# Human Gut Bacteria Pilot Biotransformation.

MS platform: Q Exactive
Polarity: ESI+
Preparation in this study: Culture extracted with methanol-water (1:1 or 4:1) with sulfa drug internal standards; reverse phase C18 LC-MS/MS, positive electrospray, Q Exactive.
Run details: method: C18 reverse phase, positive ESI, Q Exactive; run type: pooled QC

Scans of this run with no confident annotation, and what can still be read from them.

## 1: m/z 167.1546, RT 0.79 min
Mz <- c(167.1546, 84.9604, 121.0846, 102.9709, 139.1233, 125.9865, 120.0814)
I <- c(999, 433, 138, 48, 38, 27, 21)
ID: Ion formula probably C10H19N2+. This spectrum alone may not be enough to confirm it.

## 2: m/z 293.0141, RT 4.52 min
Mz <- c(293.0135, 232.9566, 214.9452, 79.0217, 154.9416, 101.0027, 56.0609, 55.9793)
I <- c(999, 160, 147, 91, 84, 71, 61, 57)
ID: The ion is C9H10N4NaO2S2+. Another ion of the same compound would help confirm this.

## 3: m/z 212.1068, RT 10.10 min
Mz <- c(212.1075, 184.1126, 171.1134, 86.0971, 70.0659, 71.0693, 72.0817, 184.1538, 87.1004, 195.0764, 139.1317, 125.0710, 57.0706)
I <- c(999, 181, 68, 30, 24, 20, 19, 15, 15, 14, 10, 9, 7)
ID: Neutral losses: CO to 184.1126. Low-mass fragments fit 86.0971 C5H12N+, 70.0659 C4H8N+. Possible markers: 86.0971 (leucine or isoleucine immonium).

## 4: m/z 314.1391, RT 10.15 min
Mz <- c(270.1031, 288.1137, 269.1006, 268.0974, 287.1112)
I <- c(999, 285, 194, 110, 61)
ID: The ion is C18H20NO4+. Much of the strong signal is not assigned to this ion.
